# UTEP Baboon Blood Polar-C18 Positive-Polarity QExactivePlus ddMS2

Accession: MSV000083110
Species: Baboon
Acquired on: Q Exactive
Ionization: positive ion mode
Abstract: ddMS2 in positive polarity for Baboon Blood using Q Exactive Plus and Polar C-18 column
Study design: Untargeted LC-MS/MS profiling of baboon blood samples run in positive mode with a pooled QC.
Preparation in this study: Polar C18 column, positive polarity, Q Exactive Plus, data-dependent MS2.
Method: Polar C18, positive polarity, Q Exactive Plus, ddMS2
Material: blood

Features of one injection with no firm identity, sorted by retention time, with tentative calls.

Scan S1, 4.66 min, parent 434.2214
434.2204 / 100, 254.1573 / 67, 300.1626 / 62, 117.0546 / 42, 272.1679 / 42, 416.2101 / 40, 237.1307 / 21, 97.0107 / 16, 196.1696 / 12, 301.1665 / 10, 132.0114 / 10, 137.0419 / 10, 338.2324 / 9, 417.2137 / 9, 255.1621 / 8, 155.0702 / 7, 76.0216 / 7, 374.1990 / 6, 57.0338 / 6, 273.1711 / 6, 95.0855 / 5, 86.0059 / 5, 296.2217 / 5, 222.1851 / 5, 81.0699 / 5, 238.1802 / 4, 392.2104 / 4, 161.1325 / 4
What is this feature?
Losses from the precursor: H2O to 416.2101, C6H10O5 to 272.1679, C6H12O6 to 254.1573. Low-mass fragments fit 155.0702 C8H11O3+, 117.0546 C5H9O3+, 57.0338 C3H5O+. Candidate ion formulas, none certain: C20H36NO7S+ (score 0.32, explains 93%).

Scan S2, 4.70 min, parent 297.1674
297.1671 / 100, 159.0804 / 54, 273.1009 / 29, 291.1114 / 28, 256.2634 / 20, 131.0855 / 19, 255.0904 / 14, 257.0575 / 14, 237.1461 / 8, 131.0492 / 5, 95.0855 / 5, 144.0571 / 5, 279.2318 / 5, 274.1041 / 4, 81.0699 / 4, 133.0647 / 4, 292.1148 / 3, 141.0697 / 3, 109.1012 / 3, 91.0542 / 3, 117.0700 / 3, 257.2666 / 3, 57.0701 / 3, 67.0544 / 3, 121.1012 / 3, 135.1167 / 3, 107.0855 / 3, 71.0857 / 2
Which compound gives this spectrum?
Losses from the precursor: C2H4O2 to 237.1461. Best ion formula, uncertain: C14H26NaO5+. The call may need more than this one scan.

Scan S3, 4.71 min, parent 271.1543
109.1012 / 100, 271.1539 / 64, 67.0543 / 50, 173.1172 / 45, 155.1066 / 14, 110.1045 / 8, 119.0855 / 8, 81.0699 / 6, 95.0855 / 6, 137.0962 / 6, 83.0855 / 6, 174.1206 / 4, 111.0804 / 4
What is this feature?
Losses from the precursor: C6H10O5 to 109.1012. Ion C14H23O5+, likely [M+H]+ of C14H22O5; structure open. Likely class: Fatty Acyls. Confidence 0.78.

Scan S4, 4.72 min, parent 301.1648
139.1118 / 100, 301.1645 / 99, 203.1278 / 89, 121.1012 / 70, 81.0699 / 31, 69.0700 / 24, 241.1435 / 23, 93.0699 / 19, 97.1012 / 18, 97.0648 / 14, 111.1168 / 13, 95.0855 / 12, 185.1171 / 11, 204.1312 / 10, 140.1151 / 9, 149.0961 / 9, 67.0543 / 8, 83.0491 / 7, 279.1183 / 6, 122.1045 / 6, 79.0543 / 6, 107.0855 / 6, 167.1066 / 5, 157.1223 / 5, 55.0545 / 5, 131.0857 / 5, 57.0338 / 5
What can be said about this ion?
Losses from the precursor: C2H4O2 to 241.1435, C6H10O5 to 139.1118, C6H12O6 to 121.1012. Best ion formula, uncertain: C15H25O6+. The call may need more than this one scan. Confidence 0.57.

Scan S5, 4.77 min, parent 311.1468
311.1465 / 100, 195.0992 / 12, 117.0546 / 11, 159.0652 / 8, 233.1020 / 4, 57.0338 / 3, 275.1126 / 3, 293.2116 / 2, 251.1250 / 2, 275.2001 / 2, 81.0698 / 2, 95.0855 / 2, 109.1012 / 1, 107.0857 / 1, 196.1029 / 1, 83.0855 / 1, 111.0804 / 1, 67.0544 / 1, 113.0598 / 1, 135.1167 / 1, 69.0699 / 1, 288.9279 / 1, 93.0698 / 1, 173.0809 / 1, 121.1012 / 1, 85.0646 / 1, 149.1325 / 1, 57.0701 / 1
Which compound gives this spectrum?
Losses from the precursor: C2H4O2 to 251.1250. Best ion formula, uncertain: C14H24NaO6+. The call may need more than this one scan. Confidence 0.60.

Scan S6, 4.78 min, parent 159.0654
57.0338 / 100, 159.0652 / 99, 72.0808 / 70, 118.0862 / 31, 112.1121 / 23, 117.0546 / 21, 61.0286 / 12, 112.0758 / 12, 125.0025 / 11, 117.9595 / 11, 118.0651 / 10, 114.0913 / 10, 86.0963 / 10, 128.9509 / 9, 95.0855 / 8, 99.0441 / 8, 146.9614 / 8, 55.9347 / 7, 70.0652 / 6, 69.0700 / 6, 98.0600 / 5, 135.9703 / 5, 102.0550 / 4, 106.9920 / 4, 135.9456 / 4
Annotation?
Losses from the precursor: C2H2O to 117.0546. Ion formula C7H11O4+; adduct and structure open.

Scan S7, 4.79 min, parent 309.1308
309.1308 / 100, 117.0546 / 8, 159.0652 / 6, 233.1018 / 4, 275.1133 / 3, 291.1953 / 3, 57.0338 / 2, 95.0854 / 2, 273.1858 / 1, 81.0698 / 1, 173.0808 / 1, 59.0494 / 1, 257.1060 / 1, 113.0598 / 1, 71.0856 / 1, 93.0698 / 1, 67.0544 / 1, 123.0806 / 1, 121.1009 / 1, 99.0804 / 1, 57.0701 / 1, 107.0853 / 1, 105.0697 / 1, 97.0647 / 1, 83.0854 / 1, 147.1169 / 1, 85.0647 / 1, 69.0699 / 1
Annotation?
Best ion formula, uncertain: C14H22NaO6+. The call may need more than this one scan. Confidence 0.63.

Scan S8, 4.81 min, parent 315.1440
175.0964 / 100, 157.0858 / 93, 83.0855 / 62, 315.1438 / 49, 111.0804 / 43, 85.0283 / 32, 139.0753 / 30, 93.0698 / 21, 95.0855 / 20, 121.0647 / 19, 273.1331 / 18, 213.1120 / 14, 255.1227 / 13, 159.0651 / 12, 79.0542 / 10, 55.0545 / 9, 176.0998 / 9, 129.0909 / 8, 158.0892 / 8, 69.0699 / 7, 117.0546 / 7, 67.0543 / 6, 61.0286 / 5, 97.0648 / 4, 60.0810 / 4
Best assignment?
Losses from the precursor: C2H2O to 273.1331, C2H4O2 to 255.1227. Best ion formula, uncertain: C15H23O7+. Confidence 0.53.

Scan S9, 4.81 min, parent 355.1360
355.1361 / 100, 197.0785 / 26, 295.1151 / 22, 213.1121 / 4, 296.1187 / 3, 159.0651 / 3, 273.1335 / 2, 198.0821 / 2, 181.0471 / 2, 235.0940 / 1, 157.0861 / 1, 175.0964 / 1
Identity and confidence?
Losses from the precursor: C2H4O2 to 295.1151. Best ion formula, uncertain: C15H24NaO8+.

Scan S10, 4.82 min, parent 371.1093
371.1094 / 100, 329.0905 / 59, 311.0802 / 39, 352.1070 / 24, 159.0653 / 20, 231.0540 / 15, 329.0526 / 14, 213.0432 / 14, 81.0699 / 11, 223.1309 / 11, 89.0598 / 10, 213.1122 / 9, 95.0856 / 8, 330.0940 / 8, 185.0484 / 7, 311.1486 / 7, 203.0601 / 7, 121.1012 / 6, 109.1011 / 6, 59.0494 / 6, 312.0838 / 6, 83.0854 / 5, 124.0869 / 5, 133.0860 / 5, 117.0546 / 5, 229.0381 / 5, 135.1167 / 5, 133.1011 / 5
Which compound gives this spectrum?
Low-mass fragments fit 159.0653 C7H11O4+, 89.0598 C4H9O2+, 81.0699 C6H9+. Possible markers: 89.0598 (polyethylene glycol unit).

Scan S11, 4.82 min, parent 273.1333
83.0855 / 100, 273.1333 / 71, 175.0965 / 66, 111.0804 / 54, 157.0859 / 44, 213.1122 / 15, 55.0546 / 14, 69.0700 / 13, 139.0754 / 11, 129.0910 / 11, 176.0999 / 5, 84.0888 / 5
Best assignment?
Losses from the precursor: C2H4O2 to 213.1122, C6H10O5 to 111.0804. Best ion formula, uncertain: C13H21O6+. Confidence 0.59.

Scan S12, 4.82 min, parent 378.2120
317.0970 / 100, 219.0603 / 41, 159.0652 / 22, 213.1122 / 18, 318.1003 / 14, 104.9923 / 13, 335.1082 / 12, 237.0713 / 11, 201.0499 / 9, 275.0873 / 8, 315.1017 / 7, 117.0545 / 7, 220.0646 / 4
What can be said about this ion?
Low-mass fragments fit 159.0652 C7H11O4+, 117.0545 C5H9O3+.

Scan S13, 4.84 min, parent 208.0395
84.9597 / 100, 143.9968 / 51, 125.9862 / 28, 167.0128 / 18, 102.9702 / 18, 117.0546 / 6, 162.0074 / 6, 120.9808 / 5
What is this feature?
Reads as calcium adduct ion (CaC7H10N3O2+). Confidence 0.63.

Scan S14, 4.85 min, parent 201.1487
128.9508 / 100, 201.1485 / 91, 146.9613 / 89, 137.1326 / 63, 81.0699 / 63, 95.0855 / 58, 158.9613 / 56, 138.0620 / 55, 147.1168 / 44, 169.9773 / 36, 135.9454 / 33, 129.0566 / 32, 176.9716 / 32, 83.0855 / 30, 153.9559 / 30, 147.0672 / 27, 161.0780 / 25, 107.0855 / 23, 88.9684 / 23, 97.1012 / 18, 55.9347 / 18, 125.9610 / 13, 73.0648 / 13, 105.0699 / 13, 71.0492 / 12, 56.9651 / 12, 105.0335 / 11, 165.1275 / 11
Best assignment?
Losses from the precursor: 2 H2O to 165.1275, 3 H2O to 147.1168, CH2O2 + H2O to 137.1326. Best ion formula, uncertain: C11H21O3+. The call may need more than this one scan. Much of the strong signal is not assigned to this ion.

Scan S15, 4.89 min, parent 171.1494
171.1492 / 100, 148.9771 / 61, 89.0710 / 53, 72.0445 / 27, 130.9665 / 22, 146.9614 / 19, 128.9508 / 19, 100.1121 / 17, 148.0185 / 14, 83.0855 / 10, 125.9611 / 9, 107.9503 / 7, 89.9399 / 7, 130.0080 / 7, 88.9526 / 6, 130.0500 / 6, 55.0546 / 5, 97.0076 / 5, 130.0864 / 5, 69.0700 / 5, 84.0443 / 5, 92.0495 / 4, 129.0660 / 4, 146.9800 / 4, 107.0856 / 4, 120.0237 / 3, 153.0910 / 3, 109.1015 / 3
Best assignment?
Best ion formula, uncertain: C9H19N2O+.
